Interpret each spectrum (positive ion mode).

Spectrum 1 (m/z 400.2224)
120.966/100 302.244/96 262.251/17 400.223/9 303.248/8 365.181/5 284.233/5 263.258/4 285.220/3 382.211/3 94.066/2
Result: Ion formula C18H36NNaO5P+; adduct and structure open. (p = 0.99).
Assigned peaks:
  262.251 C16H33NNa+
  302.244 C18H33NNaO+ loss of H3PO4
  400.223 C18H36NNaO5P+ precursor

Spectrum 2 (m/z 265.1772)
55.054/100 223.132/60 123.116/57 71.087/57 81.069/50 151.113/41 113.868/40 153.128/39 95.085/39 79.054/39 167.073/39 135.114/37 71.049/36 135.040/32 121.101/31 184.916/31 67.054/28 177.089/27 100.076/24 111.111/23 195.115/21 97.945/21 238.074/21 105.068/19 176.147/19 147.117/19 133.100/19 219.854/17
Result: Best ion formula, uncertain: C14H26NaO3+. The call may need more than this one scan. (p = 0.50).
Assigned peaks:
  55.054 C4H7+
  67.054 C5H7+
  71.049 C4H7O+
  79.054 C6H7+
  81.069 C6H9+
  95.085 C7H11+
  121.101 C9H13+
  123.116 C9H15+
  133.100 C10H13+
  147.117 C11H15+
  153.128 C10H17O+
  177.089 C9H14NaO2+ loss of C5H12O

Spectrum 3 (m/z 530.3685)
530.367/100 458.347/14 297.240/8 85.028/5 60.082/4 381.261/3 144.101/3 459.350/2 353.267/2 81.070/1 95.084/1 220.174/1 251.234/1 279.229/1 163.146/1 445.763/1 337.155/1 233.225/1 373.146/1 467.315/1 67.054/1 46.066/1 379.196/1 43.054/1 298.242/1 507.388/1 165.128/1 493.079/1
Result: Small ions: 85.028 C4H5O2+, 81.070 C6H9+.

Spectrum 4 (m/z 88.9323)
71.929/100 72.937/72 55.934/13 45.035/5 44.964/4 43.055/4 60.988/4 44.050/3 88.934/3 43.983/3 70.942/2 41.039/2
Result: Likely inorganic or metal-containing ion. (p = 0.80).

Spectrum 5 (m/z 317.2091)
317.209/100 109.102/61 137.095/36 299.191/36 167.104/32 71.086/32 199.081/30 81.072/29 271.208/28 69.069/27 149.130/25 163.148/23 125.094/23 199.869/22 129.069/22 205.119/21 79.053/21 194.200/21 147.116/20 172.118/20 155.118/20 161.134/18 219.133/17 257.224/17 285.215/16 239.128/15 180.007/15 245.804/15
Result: Small ions: 163.148 C12H19+, 155.118 C8H15N2O+, 147.116 C11H15+, 109.102 C8H13+, 79.053 C6H7+, 69.069 C5H9+.

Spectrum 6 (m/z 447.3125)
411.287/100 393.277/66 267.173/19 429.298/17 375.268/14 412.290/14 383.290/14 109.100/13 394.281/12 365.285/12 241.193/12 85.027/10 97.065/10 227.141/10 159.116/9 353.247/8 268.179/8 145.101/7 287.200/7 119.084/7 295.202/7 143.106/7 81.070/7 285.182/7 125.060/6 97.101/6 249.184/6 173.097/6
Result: Ion C27H43O5+, likely [M+H]+ of C27H42O5; structure open. Class: Steroids and steroid derivatives. (p = 0.80).
Assigned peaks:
  81.070 C6H9+
  85.027 C4H5O2+
  97.065 C6H9O+
  97.101 C7H13+
  109.100 C8H13+
  119.084 C9H11+
  125.060 C7H9O2+
  143.106 C8H15O2+
  145.101 C11H13+
  159.116 C12H15+
  249.184 C16H25O2+
  287.200 C19H27O2+
  353.247 C24H33O2+ loss of C3H10O3
  365.285 C26H37O+ loss of CH6O4
  375.268 C27H35O+ loss of H8O4
  393.277 C27H37O2+ loss of 3 H2O
  411.287 C27H39O3+ loss of 2 H2O
  429.298 C27H41O4+ loss of H2O
Chance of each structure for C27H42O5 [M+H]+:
  7alpha,12alpha-dihydroxy-3-oxocholest-4-en-27-oic acid, CC(CCCC(C)C1CCC2C3C(O)CC4=CC(=O)CCC4(C)C3CC(O)C12C)C(=O)O 0.35
  CC(CCC(O)C(C)C(=O)O)C1CCC2C3C(O)CC4=CC(=O)CCC4(C)C3CCC12C 0.07
  something else 0.58

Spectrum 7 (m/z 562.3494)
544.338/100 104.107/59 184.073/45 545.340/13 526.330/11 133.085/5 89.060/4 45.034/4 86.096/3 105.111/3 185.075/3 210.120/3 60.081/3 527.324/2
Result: Likely the lipid PC 20:2 (C28H52NO8P, [M+H]+). (p = 0.76).
Assigned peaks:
  104.107 C5H14NO+
  184.073 C5H15NO4P+
  526.330 C28H49NO6P+ loss of 2 H2O
  544.338 C28H51NO7P+ loss of H2O

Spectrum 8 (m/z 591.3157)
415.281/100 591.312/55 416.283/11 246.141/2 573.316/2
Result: [M+Na]+ of C30H48O10; a weak lead is deoxycholic acid 3-glucuronide, CC(CCC(=O)O)C1CCC2C3CCC4CC(OC5OC(C(=O)O)C(O)C(O)C5O)CCC4(C)C3CC(O)C12C or something close to it. (p = 0.69).
Assigned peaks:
  415.281 C24H40NaO4+
  591.312 C30H48NaO10+ precursor

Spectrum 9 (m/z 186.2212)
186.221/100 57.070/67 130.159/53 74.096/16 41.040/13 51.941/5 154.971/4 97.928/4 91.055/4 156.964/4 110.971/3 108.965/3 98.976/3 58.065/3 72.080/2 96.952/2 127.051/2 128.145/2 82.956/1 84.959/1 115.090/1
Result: Ion formula C12H28N+; adduct and structure open. A better scan would help confirm this. (p = 0.97).
Assigned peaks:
  57.070 C4H9+
  58.065 C3H8N+
  74.096 C4H12N+
  130.159 C8H20N+ loss of C4H8
  186.221 C12H28N+ precursor

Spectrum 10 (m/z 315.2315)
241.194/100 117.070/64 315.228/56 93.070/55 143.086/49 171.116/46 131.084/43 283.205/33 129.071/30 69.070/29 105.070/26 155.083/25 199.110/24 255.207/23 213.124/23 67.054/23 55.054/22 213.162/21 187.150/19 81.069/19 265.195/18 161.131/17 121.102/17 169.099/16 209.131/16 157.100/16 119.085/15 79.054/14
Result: Neutral losses: CH4O to 283.205. Ranked ion formulas (unconfirmed): C21H31O2+ (68% of fragment height). Under C21H31O2+: peaks explained: 283.205 C20H27O+, 265.195 C20H25+, 241.194 C18H25+, 213.162 C16H21+, 171.116 C13H15+, 161.131 C12H17+, 157.100 C12H13+, 143.086 C11H11+, 121.102 C9H13+, 119.085 C9H11+, 117.070 C9H9+, 105.070 C8H9+, 93.070 C7H9+, 81.069 C6H9+, 79.054 C6H7+, 69.070 C5H9+, 67.054 C5H7+, 55.054 C4H7+.

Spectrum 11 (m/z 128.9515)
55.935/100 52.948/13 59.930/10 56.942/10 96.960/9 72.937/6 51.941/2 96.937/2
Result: Likely inorganic or metal-containing ion. (p = 0.80).

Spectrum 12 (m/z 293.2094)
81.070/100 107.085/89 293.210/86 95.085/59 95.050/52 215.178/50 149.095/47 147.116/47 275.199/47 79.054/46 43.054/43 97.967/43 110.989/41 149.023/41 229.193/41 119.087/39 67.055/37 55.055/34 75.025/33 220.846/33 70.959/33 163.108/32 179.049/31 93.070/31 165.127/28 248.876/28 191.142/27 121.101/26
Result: Neutral losses: H2O to 275.199, CH2O2 + H2O to 229.193. Small ions: 147.116 C11H15+, 121.101 C9H13+, 107.085 C8H11+, 95.085 C7H11+, 93.070 C7H9+, 81.070 C6H9+, 79.054 C6H7+, 67.055 C5H7+, 43.054 C3H7+. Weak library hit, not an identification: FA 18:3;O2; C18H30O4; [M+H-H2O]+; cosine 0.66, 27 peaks.

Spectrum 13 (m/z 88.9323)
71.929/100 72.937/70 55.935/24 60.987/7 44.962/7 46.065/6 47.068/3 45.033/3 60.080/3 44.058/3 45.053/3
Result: Likely inorganic or metal-containing ion. (p = 0.80).

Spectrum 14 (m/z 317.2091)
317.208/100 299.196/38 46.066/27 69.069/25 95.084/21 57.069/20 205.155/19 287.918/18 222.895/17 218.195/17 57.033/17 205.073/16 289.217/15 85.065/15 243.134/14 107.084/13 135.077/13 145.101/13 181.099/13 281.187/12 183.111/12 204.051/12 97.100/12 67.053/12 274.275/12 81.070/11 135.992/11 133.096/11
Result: Best ion formula, uncertain: C18H30NaO3+.

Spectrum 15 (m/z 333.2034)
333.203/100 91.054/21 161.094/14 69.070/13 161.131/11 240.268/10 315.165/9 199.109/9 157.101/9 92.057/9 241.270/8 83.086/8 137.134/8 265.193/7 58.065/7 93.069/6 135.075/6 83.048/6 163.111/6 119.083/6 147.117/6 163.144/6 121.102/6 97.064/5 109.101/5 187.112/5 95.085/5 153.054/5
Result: Best ion formula, uncertain: C18H30NaO4+. (p = 0.59).
Assigned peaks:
  69.070 C5H9+
  83.048 C5H7O+
  83.086 C6H11+
  91.054 C7H7+
  93.069 C7H9+
  95.085 C7H11+
  97.064 C6H9O+
  109.101 C8H13+
  147.117 C11H15+
  153.054 C8H9O3+
  157.101 C12H13+
  161.094 C9H14NaO+
  161.131 C12H17+
  163.111 C11H15O+
  199.109 C12H16NaO+
  333.203 C18H30NaO4+ precursor

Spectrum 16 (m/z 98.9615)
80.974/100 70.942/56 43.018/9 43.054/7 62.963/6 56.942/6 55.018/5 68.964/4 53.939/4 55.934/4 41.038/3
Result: Likely inorganic or metal-containing ion. (p = 0.80).

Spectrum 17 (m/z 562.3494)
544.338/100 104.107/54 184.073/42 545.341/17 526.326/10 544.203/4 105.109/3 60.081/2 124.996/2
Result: Likely the lipid PC 20:2 (C28H52NO8P, [M+H]+). (p = 0.77).
Assigned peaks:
  104.107 C5H14NO+
  184.073 C5H15NO4P+
  526.326 C28H49NO6P+ loss of 2 H2O
  544.338 C28H51NO7P+ loss of H2O

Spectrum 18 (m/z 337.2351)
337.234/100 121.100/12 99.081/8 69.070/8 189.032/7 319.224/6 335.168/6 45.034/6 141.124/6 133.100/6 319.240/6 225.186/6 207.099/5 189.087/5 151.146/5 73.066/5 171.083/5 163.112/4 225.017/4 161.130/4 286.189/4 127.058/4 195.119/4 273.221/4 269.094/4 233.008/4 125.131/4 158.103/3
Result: Tentatively Dibutyl sebacate, CCCCOC(=O)CCCCCCCCC(=O)OCCCC (C18H34O4, [M+Na]+).

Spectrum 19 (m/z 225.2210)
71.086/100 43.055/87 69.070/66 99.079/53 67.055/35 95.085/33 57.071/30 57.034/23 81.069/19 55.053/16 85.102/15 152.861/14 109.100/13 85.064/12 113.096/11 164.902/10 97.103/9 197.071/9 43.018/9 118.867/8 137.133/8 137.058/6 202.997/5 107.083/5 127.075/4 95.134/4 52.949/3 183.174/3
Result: Best ion formula, uncertain: C15H29O+. The call may need more than this one scan. (p = 0.84).
Assigned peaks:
  43.018 C2H3O+
  43.055 C3H7+
  55.053 C4H7+
  57.034 C3H5O+
  67.055 C5H7+
  69.070 C5H9+
  71.086 C5H11+
  81.069 C6H9+
  85.064 C5H9O+
  85.102 C6H13+
  95.085 C7H11+
  109.100 C8H13+
  113.096 C7H13O+

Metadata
Sample origin: Homo sapiens
Mass spectrometer: 6545 Q-TOF LC/MS
Study: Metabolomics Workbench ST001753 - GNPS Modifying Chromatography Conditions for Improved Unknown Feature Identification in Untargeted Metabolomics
